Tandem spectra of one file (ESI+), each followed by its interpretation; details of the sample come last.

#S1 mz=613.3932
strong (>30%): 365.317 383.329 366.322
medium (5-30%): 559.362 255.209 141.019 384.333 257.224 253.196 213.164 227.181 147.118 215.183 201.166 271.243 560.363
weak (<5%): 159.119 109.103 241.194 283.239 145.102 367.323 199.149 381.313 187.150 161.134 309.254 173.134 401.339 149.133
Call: C33H57O10+; most likely C33H56O10 as [M+H]+. No structure assigned. Much of the strong signal is not assigned to this ion. RT = 315 s

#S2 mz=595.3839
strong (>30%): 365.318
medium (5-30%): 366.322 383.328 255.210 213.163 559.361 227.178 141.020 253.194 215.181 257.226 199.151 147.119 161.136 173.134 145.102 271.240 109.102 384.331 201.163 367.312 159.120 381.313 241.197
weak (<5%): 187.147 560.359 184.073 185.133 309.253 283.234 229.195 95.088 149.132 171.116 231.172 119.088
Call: Tentative composition C33H55O9+. Likely class: Steroids and steroid derivatives. (p = 0.69). RT = 315 s.
Fragment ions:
- 109.102 C8H13+
- 145.102 C11H13+
- 185.133 C14H17+
- 187.147 C14H19+
- 201.163 C15H21+
- 213.163 C16H21+
- 215.181 C16H23+
- 227.178 C17H23+
- 229.195 C17H25+
- 241.197 C18H25+
- 253.194 C19H25+
- 255.210 C19H27+
- 257.226 C19H29+
- 271.240 C20H31+
- 365.318 C27H41+
- 381.313 C27H41O+
- 383.328 C27H43O+
- 559.361 C33H51O7+ loss of 2 H2O
Possible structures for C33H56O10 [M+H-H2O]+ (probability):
- cholestane-3,7,12,25-tetrol-3-glucuronide, CC(CCCC(C)(C)O)C1CCC2C3C(O)CC4CC(OC5OC(C(=O)O)C(O)C(O)C5O)CCC4(C)C3CC(O)C12C: 35%
- CC(C)CC(CC(C)C1CCC2C3C(O)CC4CC(O)CCC4(C)C3CC(O)C12C)OC1OC(C(=O)O)C(O)C(O)C1O: 4%
- not listed: 61%

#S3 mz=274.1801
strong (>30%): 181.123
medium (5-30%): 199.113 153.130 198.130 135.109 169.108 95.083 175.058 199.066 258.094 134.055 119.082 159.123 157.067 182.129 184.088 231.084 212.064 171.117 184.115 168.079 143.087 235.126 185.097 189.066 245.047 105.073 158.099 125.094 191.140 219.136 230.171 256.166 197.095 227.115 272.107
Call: Tentative composition C17H24NO2+. (p = 0.63). RT = 318 s.
Fragment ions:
- 171.117 C13H15+
- 181.123 C11H17O2+ loss of C6H7N
- 185.097 C13H13O+ loss of C4H11NO
- 197.095 C14H13O+ loss of C3H11NO
- 199.113 C14H15O+ loss of C3H9NO
- 219.136 C14H19O2+ loss of C3H5N

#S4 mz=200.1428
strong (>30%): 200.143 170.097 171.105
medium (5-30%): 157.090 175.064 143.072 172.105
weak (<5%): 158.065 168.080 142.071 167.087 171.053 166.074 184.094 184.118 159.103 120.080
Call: Tentative composition C14H18N+. This ion alone may not settle the call. (p = 0.85). RT = 326 s.
Fragment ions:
- 170.097 C12H12N+ loss of C2H6
- 200.143 precursor

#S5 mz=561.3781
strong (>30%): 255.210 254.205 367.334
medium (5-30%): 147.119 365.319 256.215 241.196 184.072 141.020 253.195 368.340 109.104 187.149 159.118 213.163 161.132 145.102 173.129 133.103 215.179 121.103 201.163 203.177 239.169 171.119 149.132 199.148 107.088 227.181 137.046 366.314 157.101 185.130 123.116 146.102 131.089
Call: Tentative composition C33H53O7+. (p = 0.66). RT = 340 s.
Fragment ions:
- 123.116 C9H15+
- 137.046 C4H9O5+
- 145.102 C11H13+
- 149.132 C11H17+
- 157.101 C12H13+
- 159.118 C12H15+
- 161.132 C12H17+
- 187.149 C14H19+
- 199.148 C15H19+
- 201.163 C15H21+
- 213.163 C16H21+
- 215.179 C16H23+
- 227.181 C17H23+
- 241.196 C18H25+
- 253.195 C19H25+
- 255.210 C19H27+
- 365.319 C27H41+
- 367.334 C27H43+
Possible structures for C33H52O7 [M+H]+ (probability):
- Vitamin D3 glucosiduronate, C=C1CCC(OC2OC(C(=O)O)C(O)C(O)C2O)CC1=CC=C1CCCC2(C)C1CCC2C(C)CCCC(C)C: 30%
- not listed: 70%

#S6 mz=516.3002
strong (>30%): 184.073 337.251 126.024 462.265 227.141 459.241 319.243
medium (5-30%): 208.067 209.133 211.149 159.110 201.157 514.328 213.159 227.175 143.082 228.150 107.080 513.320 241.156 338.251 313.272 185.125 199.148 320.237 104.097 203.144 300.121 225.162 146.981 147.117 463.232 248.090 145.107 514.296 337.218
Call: Low-mass fragments fit 147.117 C11H15+, 145.107 C5H13N4O+, 107.080 C3H11N2O2+. No formula scored well. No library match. RT = 351 s

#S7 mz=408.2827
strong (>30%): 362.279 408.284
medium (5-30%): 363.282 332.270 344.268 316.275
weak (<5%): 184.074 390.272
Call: Mass differences fit CH2O2 to 362.279. Tentative formulas, best first: C22H38N3O4+ (76% of fragment height). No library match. RT = 358 s

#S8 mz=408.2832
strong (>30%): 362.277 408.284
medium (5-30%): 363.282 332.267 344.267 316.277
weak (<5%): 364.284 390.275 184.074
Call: Mass differences fit CH2O2 to 362.277. Tentative formulas, best first: C22H38N3O4+ (82% of fragment height). The first would be C22H37N3O4 as [M+H]+. Under C22H38N3O4+: fragments: 362.277 C21H36N3O2+, 344.267 C21H34N3O+, 316.277 C20H34N3+. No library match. RT = 358 s

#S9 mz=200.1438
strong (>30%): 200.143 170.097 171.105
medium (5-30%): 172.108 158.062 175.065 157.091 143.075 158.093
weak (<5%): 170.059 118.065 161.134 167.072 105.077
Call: Tentative formulas, best first: C14H18N+ (44% of fragment height). The first would be C14H17N as [M+H]+. Under C14H18N+: fragments: 170.097 C12H12N+, 161.134 C12H17+, 118.065 C8H8N+. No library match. RT = 361 s

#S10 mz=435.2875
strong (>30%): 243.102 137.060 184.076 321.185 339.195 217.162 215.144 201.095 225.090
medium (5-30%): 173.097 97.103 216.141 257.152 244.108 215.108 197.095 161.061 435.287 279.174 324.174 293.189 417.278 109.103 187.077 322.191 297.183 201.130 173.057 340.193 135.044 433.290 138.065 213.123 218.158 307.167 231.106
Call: Mass differences fit H2O to 417.278. Tentative formulas, best first: C21H43N2O5S+ (87% of fragment height). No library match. RT = 404 s

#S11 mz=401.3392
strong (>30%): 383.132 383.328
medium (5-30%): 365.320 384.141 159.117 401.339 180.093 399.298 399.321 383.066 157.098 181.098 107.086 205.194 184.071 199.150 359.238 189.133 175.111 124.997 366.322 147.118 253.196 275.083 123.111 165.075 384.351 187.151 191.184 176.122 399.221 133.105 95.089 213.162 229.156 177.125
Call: Tentative composition C27H45O2+. Much of the strong signal is not assigned to this ion. RT = 421 s

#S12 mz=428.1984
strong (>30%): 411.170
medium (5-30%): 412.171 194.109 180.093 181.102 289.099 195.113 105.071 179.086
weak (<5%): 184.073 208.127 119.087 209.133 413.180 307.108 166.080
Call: Mass differences fit NH3 to 411.170. Tentative formulas, best first: C23H30N3O3S+ (93% of fragment height). The first would be C23H29N3O3S as [M+H]+. Under C23H30N3O3S+: assigned ions: 411.170 C23H27N2O3S+, 289.099 C15H17N2O2S+, 195.113 C10H15N2O2+, 184.073 C7H10N3O3+, 105.071 C8H9+. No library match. RT = 444 s

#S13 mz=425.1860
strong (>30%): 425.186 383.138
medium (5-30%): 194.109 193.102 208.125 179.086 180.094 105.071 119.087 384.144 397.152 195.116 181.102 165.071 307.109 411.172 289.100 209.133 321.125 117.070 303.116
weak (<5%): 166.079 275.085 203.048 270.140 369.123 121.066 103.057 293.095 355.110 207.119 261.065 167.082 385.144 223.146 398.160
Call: Mass differences fit C3H6 to 383.138. Low-mass fragments fit 117.070 C9H9+. No formula scored well. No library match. RT = 450 s

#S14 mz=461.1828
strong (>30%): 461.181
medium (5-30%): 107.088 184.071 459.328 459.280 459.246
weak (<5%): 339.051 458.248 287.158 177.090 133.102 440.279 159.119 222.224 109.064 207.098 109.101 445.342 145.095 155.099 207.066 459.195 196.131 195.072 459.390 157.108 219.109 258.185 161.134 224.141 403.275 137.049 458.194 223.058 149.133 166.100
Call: Low-mass fragments fit 149.133 C11H17+, 133.102 C10H13+, 109.101 C8H13+. No formula scored well. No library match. RT = 463 s

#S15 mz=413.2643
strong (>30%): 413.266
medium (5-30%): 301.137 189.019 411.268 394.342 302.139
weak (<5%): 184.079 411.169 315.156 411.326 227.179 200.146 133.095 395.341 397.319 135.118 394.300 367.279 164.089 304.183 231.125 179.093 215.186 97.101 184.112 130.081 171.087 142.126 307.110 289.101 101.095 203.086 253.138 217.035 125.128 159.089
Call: Tentative composition C24H38NaO4+. RT = 484 s

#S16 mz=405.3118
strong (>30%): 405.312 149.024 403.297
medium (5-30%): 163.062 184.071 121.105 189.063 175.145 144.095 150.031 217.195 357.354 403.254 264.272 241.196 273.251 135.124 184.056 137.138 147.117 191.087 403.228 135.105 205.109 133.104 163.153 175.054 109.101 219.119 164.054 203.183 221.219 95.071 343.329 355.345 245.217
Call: Low-mass fragments fit 147.117 C11H15+, 109.101 C8H13+. No formula scored well. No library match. RT = 499 s

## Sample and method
Source given for the study: animalia
Mass spectrometer: maXis
Preparation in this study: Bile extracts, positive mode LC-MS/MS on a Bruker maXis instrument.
Method: positive mode LC-MS/MS, maXis
Material: bile
Project: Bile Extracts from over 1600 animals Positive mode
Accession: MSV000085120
